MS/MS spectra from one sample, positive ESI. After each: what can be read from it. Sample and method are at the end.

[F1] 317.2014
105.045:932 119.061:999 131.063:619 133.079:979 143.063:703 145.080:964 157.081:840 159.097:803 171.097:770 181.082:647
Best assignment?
By mass alone: 105.045 C6H5N2+. tR 117 s.

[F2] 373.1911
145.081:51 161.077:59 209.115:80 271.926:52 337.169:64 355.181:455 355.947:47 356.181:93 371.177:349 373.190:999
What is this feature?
Losses from the precursor: 2 H2O to 337.169. Ranked ion formulas (unconfirmed): C24H25N2O2+ 0.78. If right, neutral C24H24N2O2, [M+H]+. tR 118 s.

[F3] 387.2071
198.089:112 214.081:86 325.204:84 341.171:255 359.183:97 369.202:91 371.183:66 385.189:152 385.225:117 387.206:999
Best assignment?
Unassigned. tR 120 s.

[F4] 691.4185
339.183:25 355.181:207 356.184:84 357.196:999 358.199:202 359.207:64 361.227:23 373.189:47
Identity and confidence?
Ranked ion formulas (unconfirmed): C37H59N2O10+ 0.17. tR 120 s.

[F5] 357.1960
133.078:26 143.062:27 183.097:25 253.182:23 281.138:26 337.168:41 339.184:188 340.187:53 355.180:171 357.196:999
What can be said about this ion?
Losses from the precursor: H2O to 339.184. tR 121 s.

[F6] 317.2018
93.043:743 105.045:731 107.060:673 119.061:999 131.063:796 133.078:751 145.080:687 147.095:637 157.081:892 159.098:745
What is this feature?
By mass alone: 119.061 C7H7N2+, 107.060 C6H7N2+, 105.045 C6H5N2+. tR 121 s.

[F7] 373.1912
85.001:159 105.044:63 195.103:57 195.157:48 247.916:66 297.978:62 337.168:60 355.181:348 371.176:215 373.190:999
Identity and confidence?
Best ion formula, uncertain: C24H25N2O2+. This ion alone may not settle the call. tR 121 s.

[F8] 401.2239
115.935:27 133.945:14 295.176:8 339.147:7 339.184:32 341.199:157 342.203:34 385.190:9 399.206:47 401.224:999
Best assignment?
Ranked ion formulas (unconfirmed): C22H35NaO3P+ 0.14. tR 122 s.

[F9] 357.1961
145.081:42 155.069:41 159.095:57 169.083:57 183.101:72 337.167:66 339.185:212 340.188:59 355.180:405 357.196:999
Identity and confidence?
Losses from the precursor: H2O to 339.185. Ranked ion formulas (unconfirmed): C16H29N4O3S+ 0.24. tR 122 s.

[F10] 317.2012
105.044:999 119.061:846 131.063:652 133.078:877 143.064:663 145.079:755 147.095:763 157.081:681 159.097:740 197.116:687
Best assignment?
Unassigned. tR 123 s.

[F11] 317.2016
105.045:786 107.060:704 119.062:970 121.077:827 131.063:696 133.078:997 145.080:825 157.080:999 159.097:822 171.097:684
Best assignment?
By mass alone: 121.077 C7H9N2+, 107.060 C6H7N2+, 105.045 C6H5N2+. tR 124 s.

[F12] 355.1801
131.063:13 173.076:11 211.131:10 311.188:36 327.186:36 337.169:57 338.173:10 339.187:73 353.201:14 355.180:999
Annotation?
Losses from the precursor: H2O to 337.169. Ranked ion formulas (unconfirmed): C24H23N2O+ 0.60. If right, neutral C24H22N2O, [M+H]+. tR 126 s.

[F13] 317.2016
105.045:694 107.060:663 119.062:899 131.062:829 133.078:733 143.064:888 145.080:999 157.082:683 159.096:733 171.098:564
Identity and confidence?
By mass alone: 107.060 C6H7N2+, 105.045 C6H5N2+. tR 126 s.

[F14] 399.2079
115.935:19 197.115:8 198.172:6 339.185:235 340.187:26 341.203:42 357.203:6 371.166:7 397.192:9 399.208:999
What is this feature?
Ranked ion formulas (unconfirmed): C26H27N2O2+ 0.45; C22H33NaO3P+ 0.12. tR 128 s.

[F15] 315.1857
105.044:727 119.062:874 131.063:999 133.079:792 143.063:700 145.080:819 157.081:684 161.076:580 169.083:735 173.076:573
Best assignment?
Unassigned. tR 129 s.

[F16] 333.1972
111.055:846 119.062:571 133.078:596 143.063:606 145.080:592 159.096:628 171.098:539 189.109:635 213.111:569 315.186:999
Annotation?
Losses from the precursor: H2O to 315.186. By mass alone: 111.055 C5H7N2O+. tR 132 s.

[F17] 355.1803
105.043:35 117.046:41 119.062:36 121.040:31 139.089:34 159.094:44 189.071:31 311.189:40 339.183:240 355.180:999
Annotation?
Losses from the precursor: CO2 to 311.189. tR 132 s.

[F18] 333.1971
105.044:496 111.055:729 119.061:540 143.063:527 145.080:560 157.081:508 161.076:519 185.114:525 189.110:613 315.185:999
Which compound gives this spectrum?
By mass alone: 119.061 C7H7N2+, 111.055 C5H7N2O+, 105.044 C6H5N2+. tR 133 s.

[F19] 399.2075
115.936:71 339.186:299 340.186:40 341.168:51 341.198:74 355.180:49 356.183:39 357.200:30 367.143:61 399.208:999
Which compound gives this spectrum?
Losses from the precursor: C2H4O2 to 339.186. Ranked ion formulas (unconfirmed): C26H27N2O2+ 0.09. tR 134 s.

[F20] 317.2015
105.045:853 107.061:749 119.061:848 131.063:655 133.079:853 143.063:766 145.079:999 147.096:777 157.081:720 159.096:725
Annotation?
By mass alone: 107.061 C6H7N2+, 105.045 C6H5N2+. tR 135 s.

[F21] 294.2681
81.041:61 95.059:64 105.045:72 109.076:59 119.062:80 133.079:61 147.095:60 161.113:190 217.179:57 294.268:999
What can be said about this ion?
Unassigned. tR 136 s.

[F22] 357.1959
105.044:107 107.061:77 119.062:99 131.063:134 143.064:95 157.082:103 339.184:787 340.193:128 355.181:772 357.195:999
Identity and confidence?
Losses from the precursor: H2O to 339.184. By mass alone: 107.061 C6H7N2+, 105.044 C6H5N2+. tR 137 s.

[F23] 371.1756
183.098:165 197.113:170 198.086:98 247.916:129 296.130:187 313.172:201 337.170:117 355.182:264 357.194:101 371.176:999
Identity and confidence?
No annotation. tR 137 s.

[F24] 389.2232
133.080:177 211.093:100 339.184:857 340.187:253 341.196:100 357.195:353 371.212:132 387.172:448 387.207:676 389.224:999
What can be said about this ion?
Losses from the precursor: H2O to 371.212. Best ion formula, uncertain: C25H29N2O2+. tR 138 s.

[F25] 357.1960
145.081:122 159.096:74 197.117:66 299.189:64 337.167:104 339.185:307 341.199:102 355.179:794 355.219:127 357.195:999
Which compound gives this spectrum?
Losses from the precursor: H2O to 339.185. Ranked ion formulas (unconfirmed): C16H29N4O3S+ 0.10. tR 139 s.

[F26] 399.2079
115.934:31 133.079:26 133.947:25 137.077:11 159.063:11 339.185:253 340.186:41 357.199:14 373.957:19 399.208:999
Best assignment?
Losses from the precursor: C2H4O2 to 339.185. Ranked ion formulas (unconfirmed): C26H27N2O2+ 0.18. tR 140 s.

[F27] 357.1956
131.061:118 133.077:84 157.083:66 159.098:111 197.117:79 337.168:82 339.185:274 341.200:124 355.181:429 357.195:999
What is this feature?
Losses from the precursor: H2O to 339.185. tR 142 s.

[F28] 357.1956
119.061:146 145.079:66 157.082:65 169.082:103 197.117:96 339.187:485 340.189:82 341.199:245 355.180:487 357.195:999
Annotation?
By mass alone: 119.061 C7H7N2+. tR 143 s.

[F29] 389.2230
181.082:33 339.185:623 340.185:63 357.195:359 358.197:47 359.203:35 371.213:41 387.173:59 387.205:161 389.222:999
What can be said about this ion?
Losses from the precursor: CH4O to 357.195. Ranked ion formulas (unconfirmed): C25H29N2O2+ 0.80. If right, neutral C25H28N2O2, [M+H]+. tR 144 s.

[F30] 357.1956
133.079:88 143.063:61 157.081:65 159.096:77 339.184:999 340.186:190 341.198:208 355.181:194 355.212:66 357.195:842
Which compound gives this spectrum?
Losses from the precursor: H2O to 339.184. Ranked ion formulas (unconfirmed): C17H30N2O4P+ 0.11. tR 145 s.

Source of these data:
Organism: Sarcophyton glaucum
Mass spectrometer: maXis
Sample: genotype: clade F; method: C18 reverse phase, ESI positive, maXis; material: soft coral tissue, dried; extract: dichloromethane-methanol (1:1); latitude and longitude as deposited: 7.18 N, 134.36 E
Project: Sarcophyton coral samples from Palau
